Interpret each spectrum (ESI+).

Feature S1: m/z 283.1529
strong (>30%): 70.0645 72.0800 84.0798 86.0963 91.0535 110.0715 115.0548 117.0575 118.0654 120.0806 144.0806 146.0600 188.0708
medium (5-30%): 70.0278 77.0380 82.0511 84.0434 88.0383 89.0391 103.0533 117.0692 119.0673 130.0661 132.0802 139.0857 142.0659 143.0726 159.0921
Fragments with one fitting formula: 159.0921 C10H11N2+, 144.0806 C10H10N+, 142.0659 C10H8N+, 132.0802 C9H10N+, 120.0806 C8H10N+, 118.0654 C8H8N+, 117.0692 C9H9+, 115.0548 C9H7+, 91.0535 C7H7+, 89.0391 C7H5+, 86.0963 C5H12N+, 77.0380 C6H5+, 72.0800 C4H10N+, 70.0645 C4H8N+. Eluted at 365 s.

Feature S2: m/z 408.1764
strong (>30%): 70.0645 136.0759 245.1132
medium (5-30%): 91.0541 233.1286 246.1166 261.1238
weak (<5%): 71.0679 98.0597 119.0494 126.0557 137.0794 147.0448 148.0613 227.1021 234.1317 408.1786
Likely Tyr-Pro-Glu, NC(Cc1ccc(O)cc1)C(=O)N1CCCC1C(=O)NC(CCC(=O)O)C(=O)O or a close isomer (C19H25N3O7, [M+H]+). Class: Polypeptides. Estimated probability 0.77. Eluted at 360 s.
Candidates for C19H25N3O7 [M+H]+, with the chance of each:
  Tyr-Pro-Glu, NC(Cc1ccc(O)cc1)C(=O)N1CCCC1C(=O)NC(CCC(=O)O)C(=O)O 77%
  not listed 23%
Fragment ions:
  m/z 408.1786 precursor
  m/z 261.1238 C14H17N2O3+ (C5H9NO4 lost)
  m/z 245.1132 C10H17N2O5+ (C9H9NO2 lost)
  m/z 233.1286 C13H17N2O2+ (C6H9NO5 lost)
  m/z 136.0759 C8H10NO+
  m/z 91.0541 C7H7+
  m/z 70.0645 C4H8N+

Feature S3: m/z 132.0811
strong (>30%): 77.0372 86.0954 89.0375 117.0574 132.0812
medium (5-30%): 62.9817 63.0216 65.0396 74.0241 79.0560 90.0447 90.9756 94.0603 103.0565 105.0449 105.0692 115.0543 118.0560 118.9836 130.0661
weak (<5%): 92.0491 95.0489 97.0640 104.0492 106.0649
Composition C9H10N+; not identified further. This scan alone may not settle the call. Eluted at 365 s.

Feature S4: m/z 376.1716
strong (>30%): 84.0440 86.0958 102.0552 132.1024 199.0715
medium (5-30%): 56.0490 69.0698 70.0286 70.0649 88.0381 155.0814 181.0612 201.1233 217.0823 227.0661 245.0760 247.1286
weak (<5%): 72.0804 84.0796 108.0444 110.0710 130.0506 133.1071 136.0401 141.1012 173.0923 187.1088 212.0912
[M+H]+ of C15H25N3O8; a weak lead is Glu-Asp-Ile, CCC(C)C(NC(=O)C(CC(=O)O)NC(=O)C(N)CCC(=O)O)C(=O)O or something close to it. Class: Polypeptides. Estimated probability 0.52. Eluted at 362 s.
Candidates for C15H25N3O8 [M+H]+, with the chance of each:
  Glu-Asp-Ile, CCC(C)C(NC(=O)C(CC(=O)O)NC(=O)C(N)CCC(=O)O)C(=O)O 28%
  Glu-Asp-Leu, CC(C)CC(NC(=O)C(CC(=O)O)NC(=O)C(N)CCC(=O)O)C(=O)O 5%
  not listed 67%
Fragment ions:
  m/z 247.1286 C10H19N2O5+ (C5H7NO3 lost)
  m/z 245.0760 C9H13N2O6+ (C6H13NO2 lost)
  m/z 227.0661 C9H11N2O5+ (C6H15NO3 lost)
  m/z 217.0823 C8H13N2O5+ (C7H13NO3 lost)
  m/z 212.0912 C10H14NO4+ (C5H12N2O4 lost)
  m/z 201.1233 C9H17N2O3+ (C6H9NO5 lost)
  m/z 199.0715 C8H11N2O4+ (C7H15NO4 lost)
  m/z 187.1088 C8H15N2O3+ (C7H11NO5 lost)
  m/z 181.0612 C8H9N2O3+ (C7H17NO5 lost)
  m/z 155.0814 C7H11N2O2+
  m/z 136.0401 C7H6NO2+
  m/z 132.1024 C6H14NO2+
  m/z 110.0710 C5H8N3+
  m/z 102.0552 C4H8NO2+
  m/z 86.0958 C5H12N+
  m/z 84.0440 C4H6NO+
  m/z 72.0804 C4H10N+
  m/z 70.0649 C4H8N+
  m/z 70.0286 C3H4NO+
  m/z 69.0698 C5H9+
  m/z 56.0490 C3H6N+

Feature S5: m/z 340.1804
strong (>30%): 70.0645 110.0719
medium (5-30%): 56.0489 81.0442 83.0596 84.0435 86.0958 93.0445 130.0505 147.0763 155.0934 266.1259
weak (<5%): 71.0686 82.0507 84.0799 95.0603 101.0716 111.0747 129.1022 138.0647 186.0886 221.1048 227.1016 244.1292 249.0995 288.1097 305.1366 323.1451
Fragments with one fitting formula: 130.0505 C5H8NO3+, 93.0445 C5H5N2+, 86.0958 C5H12N+, 83.0596 C4H7N2+, 81.0442 C4H5N2+, 70.0645 C4H8N+, 56.0489 C3H6N+. Eluted at 367 s.

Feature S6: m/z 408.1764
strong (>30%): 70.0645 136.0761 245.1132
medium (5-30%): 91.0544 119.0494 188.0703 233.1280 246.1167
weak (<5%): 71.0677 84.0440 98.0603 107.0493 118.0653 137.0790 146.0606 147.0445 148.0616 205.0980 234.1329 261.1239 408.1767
Likely Tyr-Pro-Glu, NC(Cc1ccc(O)cc1)C(=O)N1CCCC1C(=O)NC(CCC(=O)O)C(=O)O or a close isomer (C19H25N3O7, [M+H]+). Class: Polypeptides. Estimated probability 0.76. Eluted at 361 s.
Candidates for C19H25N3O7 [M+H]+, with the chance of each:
  Tyr-Pro-Glu, NC(Cc1ccc(O)cc1)C(=O)N1CCCC1C(=O)NC(CCC(=O)O)C(=O)O 76%
  not listed 24%
Fragment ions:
  m/z 408.1767 precursor
  m/z 245.1132 C10H17N2O5+ (C9H9NO2 lost)
  m/z 233.1280 C13H17N2O2+ (C6H9NO5 lost)
  m/z 188.0703 C11H10NO2+
  m/z 136.0761 C8H10NO+
  m/z 119.0494 C8H7O+
  m/z 91.0544 C7H7+
  m/z 70.0645 C4H8N+

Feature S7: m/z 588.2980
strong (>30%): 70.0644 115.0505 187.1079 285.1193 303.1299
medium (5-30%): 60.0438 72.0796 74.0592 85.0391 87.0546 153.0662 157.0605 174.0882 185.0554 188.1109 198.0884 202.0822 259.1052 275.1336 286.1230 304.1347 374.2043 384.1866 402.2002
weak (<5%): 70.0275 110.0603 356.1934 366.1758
Tentative composition C24H42N7O10+. Estimated probability 0.59. Eluted at 365 s.
Fragment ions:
  m/z 202.0822 C7H12N3O4+
  m/z 187.1079 C8H15N2O3+
  m/z 185.0554 C7H9N2O4+
  m/z 174.0882 C6H12N3O3+
  m/z 157.0605 C6H9N2O3+
  m/z 153.0662 C7H9N2O2+
  m/z 115.0505 C4H7N2O2+
  m/z 110.0603 C6H8NO+
  m/z 87.0546 C3H7N2O+
  m/z 85.0391 C3H5N2O+
  m/z 74.0592 C3H8NO+
  m/z 70.0644 C4H8N+
  m/z 60.0438 C2H6NO+

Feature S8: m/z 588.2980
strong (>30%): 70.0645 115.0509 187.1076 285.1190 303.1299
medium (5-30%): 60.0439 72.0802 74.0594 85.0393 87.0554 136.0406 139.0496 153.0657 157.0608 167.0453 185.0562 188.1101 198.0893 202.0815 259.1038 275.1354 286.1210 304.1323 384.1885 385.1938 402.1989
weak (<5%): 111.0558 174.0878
Tentative composition C24H42N7O10+. Estimated probability 0.59. Eluted at 364 s.
Fragment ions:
  m/z 402.1989 C16H28N5O7+ (C8H14N2O3 lost)
  m/z 275.1354 C10H19N4O5+
  m/z 202.0815 C7H12N3O4+
  m/z 187.1076 C8H15N2O3+
  m/z 174.0878 C6H12N3O3+
  m/z 167.0453 C7H7N2O3+
  m/z 157.0608 C6H9N2O3+
  m/z 153.0657 C7H9N2O2+
  m/z 139.0496 C6H7N2O2+
  m/z 115.0509 C4H7N2O2+
  m/z 111.0558 C5H7N2O+
  m/z 87.0554 C3H7N2O+
  m/z 85.0393 C3H5N2O+
  m/z 74.0594 C3H8NO+
  m/z 72.0802 C4H10N+
  m/z 70.0645 C4H8N+
  m/z 60.0439 C2H6NO+

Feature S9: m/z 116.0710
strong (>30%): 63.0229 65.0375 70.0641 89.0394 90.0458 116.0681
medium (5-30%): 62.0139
Composition C5H10NO2+; not identified further. This scan alone may not settle the call. Eluted at 363 s.

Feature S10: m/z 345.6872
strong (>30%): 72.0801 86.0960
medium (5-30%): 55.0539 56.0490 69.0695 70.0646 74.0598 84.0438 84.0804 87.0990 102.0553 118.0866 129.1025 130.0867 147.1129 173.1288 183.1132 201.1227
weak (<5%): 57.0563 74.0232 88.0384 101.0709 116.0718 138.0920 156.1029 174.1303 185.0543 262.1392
Fragments with one fitting formula: 130.0867 C6H12NO2+, 129.1025 C6H13N2O+, 118.0866 C5H12NO2+, 102.0553 C4H8NO2+, 86.0960 C5H12N+, 84.0804 C5H10N+, 84.0438 C4H6NO+, 74.0598 C3H8NO+, 72.0801 C4H10N+, 70.0646 C4H8N+, 69.0695 C5H9+, 56.0490 C3H6N+, 55.0539 C4H7+. Eluted at 365 s.

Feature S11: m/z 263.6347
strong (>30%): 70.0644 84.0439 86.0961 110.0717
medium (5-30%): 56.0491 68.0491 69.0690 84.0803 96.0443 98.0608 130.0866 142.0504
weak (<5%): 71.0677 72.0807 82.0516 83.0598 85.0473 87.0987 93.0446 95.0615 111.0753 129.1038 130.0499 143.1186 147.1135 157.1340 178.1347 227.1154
Fragments with one fitting formula: 56.0491 C3H6N+. Eluted at 367 s.

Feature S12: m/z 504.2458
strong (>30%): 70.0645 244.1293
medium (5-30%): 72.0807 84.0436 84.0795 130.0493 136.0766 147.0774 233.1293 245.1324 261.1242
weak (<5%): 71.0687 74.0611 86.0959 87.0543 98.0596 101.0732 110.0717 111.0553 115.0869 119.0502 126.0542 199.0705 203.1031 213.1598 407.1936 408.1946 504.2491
Composition C24H34N5O7+; not identified further. Class: Polypeptides. This scan alone may not settle the call. Estimated probability 0.98. Eluted at 360 s.
Fragment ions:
  m/z 504.2491 precursor
  m/z 261.1242 C14H17N2O3+
  m/z 244.1293 C10H18N3O4+
  m/z 233.1293 C13H17N2O2+
  m/z 147.0774 C5H11N2O3+
  m/z 136.0766 C8H10NO+
  m/z 130.0493 C5H8NO3+
  m/z 86.0959 C5H12N+
  m/z 84.0436 C4H6NO+
  m/z 72.0807 C4H10N+
  m/z 70.0645 C4H8N+

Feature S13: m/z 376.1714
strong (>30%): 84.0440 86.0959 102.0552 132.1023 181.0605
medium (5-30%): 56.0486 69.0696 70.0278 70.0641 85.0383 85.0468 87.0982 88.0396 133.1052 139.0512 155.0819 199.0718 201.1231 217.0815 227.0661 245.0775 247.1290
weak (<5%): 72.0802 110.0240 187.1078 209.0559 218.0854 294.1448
[M+H]+ of C15H25N3O8; a weak lead is Glu-Asp-Ile, CCC(C)C(NC(=O)C(CC(=O)O)NC(=O)C(N)CCC(=O)O)C(=O)O or something close to it. Class: Polypeptides. Estimated probability 0.52. Eluted at 363 s.
Candidates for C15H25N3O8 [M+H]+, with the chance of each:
  Glu-Asp-Ile, CCC(C)C(NC(=O)C(CC(=O)O)NC(=O)C(N)CCC(=O)O)C(=O)O 28%
  Glu-Asp-Leu, CC(C)CC(NC(=O)C(CC(=O)O)NC(=O)C(N)CCC(=O)O)C(=O)O 5%
  not listed 67%
Fragment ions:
  m/z 294.1448 C14H20N3O4+ (CH6O4 lost)
  m/z 247.1290 C10H19N2O5+ (C5H7NO3 lost)
  m/z 245.0775 C9H13N2O6+ (C6H13NO2 lost)
  m/z 227.0661 C9H11N2O5+ (C6H15NO3 lost)
  m/z 217.0815 C8H13N2O5+ (C7H13NO3 lost)
  m/z 201.1231 C9H17N2O3+ (C6H9NO5 lost)
  m/z 199.0718 C8H11N2O4+ (C7H15NO4 lost)
  m/z 187.1078 C8H15N2O3+ (C7H11NO5 lost)
  m/z 181.0605 C8H9N2O3+ (C7H17NO5 lost)
  m/z 155.0819 C7H11N2O2+
  m/z 139.0512 C6H7N2O2+
  m/z 132.1023 C6H14NO2+
  m/z 110.0240 C5H4NO2+
  m/z 102.0552 C4H8NO2+
  m/z 88.0396 C3H6NO2+
  m/z 86.0959 C5H12N+
  m/z 84.0440 C4H6NO+
  m/z 72.0802 C4H10N+
  m/z 69.0696 C5H9+
  m/z 56.0486 C3H6N+

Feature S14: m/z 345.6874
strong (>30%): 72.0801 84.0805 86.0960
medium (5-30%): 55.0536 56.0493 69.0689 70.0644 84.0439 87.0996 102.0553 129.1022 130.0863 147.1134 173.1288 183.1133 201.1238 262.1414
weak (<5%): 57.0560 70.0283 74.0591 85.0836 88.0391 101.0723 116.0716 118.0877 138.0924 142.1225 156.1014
Fragments with one fitting formula: 102.0553 C4H8NO2+, 86.0960 C5H12N+, 84.0805 C5H10N+, 84.0439 C4H6NO+, 72.0801 C4H10N+, 70.0644 C4H8N+, 56.0493 C3H6N+, 55.0536 C4H7+. Eluted at 365 s.

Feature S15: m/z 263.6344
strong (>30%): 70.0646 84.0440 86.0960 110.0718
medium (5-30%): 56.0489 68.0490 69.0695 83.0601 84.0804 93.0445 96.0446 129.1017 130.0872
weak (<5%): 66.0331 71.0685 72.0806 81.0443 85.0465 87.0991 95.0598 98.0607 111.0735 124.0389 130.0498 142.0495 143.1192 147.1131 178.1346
Fragments with one fitting formula: 56.0489 C3H6N+. Eluted at 366 s.

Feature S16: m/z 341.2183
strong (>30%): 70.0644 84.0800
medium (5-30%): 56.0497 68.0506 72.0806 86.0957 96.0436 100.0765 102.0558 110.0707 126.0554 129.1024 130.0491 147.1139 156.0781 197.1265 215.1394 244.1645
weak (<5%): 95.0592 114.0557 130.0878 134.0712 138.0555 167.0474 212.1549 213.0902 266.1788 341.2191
[M+H]+ of C16H28N4O4; a weak lead is prolylprolyllysine, NCCCCC(NC(=O)C1CCCN1C(=O)C1CCCN1)C(=O)O or something close to it. Class: Polypeptides. Estimated probability 0.67. Eluted at 360 s.
Candidates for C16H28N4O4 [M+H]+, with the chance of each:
  prolylprolyllysine, NCCCCC(NC(=O)C1CCCN1C(=O)C1CCCN1)C(=O)O 67%
  not listed 33%
Fragment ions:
  m/z 341.2191 precursor
  m/z 244.1645 C11H22N3O3+ (C5H7NO lost)
  m/z 215.1394 C10H19N2O3+ (C6H10N2O lost)
  m/z 138.0555 C7H8NO2+
  m/z 134.0712 C7H8N3+
  m/z 130.0491 C5H8NO3+
  m/z 129.1024 C6H13N2O+
  m/z 126.0554 C6H8NO2+
  m/z 110.0707 C5H8N3+
  m/z 102.0558 C4H8NO2+
  m/z 100.0765 C5H10NO+
  m/z 96.0436 C5H6NO+
  m/z 86.0957 C5H12N+
  m/z 84.0800 C5H10N+
  m/z 72.0806 C4H10N+
  m/z 70.0644 C4H8N+
  m/z 56.0497 C3H6N+

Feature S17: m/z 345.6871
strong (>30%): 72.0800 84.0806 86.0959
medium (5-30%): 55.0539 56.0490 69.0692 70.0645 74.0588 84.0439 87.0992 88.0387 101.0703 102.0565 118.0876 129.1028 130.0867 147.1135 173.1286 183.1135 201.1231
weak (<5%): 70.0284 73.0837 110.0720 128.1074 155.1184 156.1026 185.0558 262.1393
Fragments with one fitting formula: 130.0867 C6H12NO2+, 129.1028 C6H13N2O+, 101.0703 C4H9N2O+, 88.0387 C3H6NO2+, 86.0959 C5H12N+, 84.0806 C5H10N+, 84.0439 C4H6NO+, 72.0800 C4H10N+, 70.0645 C4H8N+, 69.0692 C5H9+, 56.0490 C3H6N+, 55.0539 C4H7+. Eluted at 366 s.

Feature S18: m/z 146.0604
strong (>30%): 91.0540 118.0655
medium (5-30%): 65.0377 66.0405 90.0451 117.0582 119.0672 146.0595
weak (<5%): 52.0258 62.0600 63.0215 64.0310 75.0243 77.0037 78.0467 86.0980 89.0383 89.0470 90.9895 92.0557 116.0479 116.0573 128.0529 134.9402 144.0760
Composition C9H8NO+; not identified further. This scan alone may not settle the call. Estimated probability 0.97. Eluted at 361 s.
Fragment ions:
  m/z 146.0595 precursor
  m/z 118.0655 C8H8N+ (CO lost)
  m/z 117.0582 C8H7N+•
  m/z 91.0540 C7H7+ (C2HNO lost)
  m/z 65.0377 C5H5+ (C4H3NO lost)

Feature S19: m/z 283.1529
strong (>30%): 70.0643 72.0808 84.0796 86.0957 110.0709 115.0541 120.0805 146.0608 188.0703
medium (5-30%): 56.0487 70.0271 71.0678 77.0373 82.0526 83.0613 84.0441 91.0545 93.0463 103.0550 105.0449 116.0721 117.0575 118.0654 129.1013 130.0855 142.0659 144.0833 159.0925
Fragments with one fitting formula: 142.0659 C10H8N+, 120.0805 C8H10N+, 118.0654 C8H8N+, 115.0541 C9H7+, 110.0709 C5H8N3+, 105.0449 C6H5N2+, 103.0550 C8H7+, 91.0545 C7H7+, 86.0957 C5H12N+, 84.0441 C4H6NO+, 83.0613 C4H7N2+, 72.0808 C4H10N+, 70.0643 C4H8N+, 56.0487 C3H6N+. Eluted at 366 s.

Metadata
Organism: Pseudomonas aeruginosa
Instrument: timsTOF Pro
Sample: method: reversed-phase C18 LC-MS, ESI positive, timsTOF Pro; extract: methanol; strain: isolate ZG316717; time: grown to OD600 about 2; medium: LB medium; material: bacterial cell pellet
Dataset: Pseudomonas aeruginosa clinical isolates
Tags: Pseudomonas aeruginosa
